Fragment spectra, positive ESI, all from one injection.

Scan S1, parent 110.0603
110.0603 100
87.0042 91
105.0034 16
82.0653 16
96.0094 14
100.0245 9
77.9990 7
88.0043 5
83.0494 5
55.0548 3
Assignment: Best ion formula, uncertain: C6H8NO+. This scan alone may not settle the call. Much of the strong signal is not assigned to this ion. Observed at 24 s.

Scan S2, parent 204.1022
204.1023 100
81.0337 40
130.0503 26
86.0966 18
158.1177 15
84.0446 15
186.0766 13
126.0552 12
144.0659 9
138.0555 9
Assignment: Likely formula C12H13NO2 ([M+H]+, ion C12H14NO2+). Observed at 25 s.

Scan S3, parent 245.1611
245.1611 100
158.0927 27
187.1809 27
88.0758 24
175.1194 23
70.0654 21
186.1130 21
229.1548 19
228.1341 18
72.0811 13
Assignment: Tentatively C4:0 N-Acyl Arginine, CCCC(=O)NC(CCCNC(=N)N)C(=O)O or a related isomer (C10H20N4O3, [M+H]+). The candidate was generated in silico. Confidence 0.71. Observed at 26 s.
Assigned peaks: 70.0654: C4H8N+; 72.0811: C4H10N+; 88.0758: C4H10NO+; 158.0927: C6H12N3O2+; 175.1194: C6H15N4O2+; 186.1130: C9H16NO3+; 228.1341: C10H18N3O3+; 245.1611: precursor
Ranked candidates for C10H20N4O3 [M+H]+: C4:0 N-Acyl Arginine, CCCC(=O)NC(CCCNC(=N)N)C(=O)O (in silico): 71%; none of these: 29%

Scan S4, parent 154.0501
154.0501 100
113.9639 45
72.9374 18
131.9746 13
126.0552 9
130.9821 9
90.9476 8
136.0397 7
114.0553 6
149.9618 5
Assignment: Best ion formula, uncertain: C7H8NO3+. Observed at 26 s.

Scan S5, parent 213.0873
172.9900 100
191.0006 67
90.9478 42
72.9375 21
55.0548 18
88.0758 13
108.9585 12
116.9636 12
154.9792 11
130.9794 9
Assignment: Composition C9H13N2O4+; not identified further. This scan alone may not settle the call. Much of the strong signal is not assigned to this ion. Observed at 27 s.

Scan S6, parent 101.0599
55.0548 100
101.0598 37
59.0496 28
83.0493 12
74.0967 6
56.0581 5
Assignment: Tentatively 5-valerolactone, O=C1CCCCO1 or a related isomer (C5H8O2, [M+H]+). Likely class: Lactones. Confidence 0.53. Observed at 27 s.
Assigned peaks: 55.0548: C4H7+; 59.0496: C3H7O+; 83.0493: C5H7O+; 101.0598: precursor
Ranked candidates for C5H8O2 [M+H]+: 5-valerolactone, O=C1CCCCO1: 32%; Gamma-Valerolactone, CC1CCC(=O)O1: 5%; none of these: 63%

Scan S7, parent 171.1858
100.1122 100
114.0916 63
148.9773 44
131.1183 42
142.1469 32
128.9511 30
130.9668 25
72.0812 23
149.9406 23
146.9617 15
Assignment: Best ion formula, uncertain: C10H23N2+. This scan alone may not settle the call. Much of the strong signal is not assigned to this ion. Observed at 27 s.

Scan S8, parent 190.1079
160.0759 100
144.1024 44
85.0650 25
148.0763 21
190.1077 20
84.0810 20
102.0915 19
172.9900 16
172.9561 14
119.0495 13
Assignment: Composition C8H16NO4+; not identified further. Observed at 28 s.

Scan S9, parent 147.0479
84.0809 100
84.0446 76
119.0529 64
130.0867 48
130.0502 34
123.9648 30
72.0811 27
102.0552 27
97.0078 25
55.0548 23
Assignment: Neutral losses: CO to 119.0529. Low-mass fragments fit 84.0446 C4H6NO+, 55.0548 C4H7+. No confident formula. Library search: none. Observed at 29 s.

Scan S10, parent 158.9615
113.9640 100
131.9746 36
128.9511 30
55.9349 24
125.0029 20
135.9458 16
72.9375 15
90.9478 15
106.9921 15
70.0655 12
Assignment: Likely inorganic or metal-containing ion. Confidence 0.80. Observed at 29 s.

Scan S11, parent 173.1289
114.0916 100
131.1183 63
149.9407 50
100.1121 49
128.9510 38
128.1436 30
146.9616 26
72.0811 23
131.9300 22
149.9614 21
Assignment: Likely formula C8H16N2O2 ([M+H]+, ion C8H17N2O2+). Much of the strong signal is not assigned to this ion. Observed at 29 s.

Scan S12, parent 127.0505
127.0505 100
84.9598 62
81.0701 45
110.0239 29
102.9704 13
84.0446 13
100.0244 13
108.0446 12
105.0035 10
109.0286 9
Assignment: [M+H]+ of C5H6N2O2, probably Thymine, Cc1cnc(O)nc1O. Observed at 30 s.

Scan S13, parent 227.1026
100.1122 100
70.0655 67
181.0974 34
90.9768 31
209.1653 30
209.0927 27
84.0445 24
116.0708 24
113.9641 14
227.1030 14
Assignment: Likely formula C10H14N2O4 ([M+H]+, ion C10H15N2O4+). Observed at 31 s.

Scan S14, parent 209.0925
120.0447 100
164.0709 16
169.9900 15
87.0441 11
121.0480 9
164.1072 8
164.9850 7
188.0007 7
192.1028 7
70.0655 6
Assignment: Likely formula C10H12N2O3 ([M+H]+, ion C10H13N2O3+). Confidence 0.75. Observed at 32 s.
Assigned peaks: 70.0655: C4H8N+; 87.0441: C4H7O2+; 120.0447: C7H6NO+; 164.0709: C9H10NO2+
Ranked candidates for C10H12N2O3 [M+H]+: Kynurenine, Nc1ccccc1C(=O)CC(N)C(=O)O: 23%; 2-[(2-aminobenzoyl)amino]propanoic acid, CC(NC(=O)c1ccccc1N)C(=O)O: 4%; none of these: 73%

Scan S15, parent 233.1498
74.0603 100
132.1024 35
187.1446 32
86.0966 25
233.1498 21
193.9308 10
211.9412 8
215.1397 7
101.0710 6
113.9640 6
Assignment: Likely formula C10H20N2O4 ([M+H]+, ion C10H21N2O4+). Likely class: Carboxylic acids and derivatives. Confidence 0.96. Observed at 32 s.
Assigned peaks: 74.0603: C3H8NO+; 86.0966: C5H12N+; 101.0710: C4H9N2O+; 132.1024: C6H14NO2+; 187.1446: C9H19N2O2+; 215.1397: C10H19N2O3+; 233.1498: precursor
Ranked candidates for C10H20N2O4 [M+H]+: Threonylleucine, CC(C)CC(NC(=O)C(N)C(C)O)C(=O)O: 30%; Thr-Ile, CCC(C)C(NC(=O)C(N)C(C)O)C(=O)O: 10%; none of these: 60%

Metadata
Organism: Homo sapiens
Instrument: Q Exactive
Preparation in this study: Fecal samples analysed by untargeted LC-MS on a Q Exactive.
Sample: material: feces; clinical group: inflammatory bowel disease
Data set: IBD Stool Samples Metabolomics
Keywords: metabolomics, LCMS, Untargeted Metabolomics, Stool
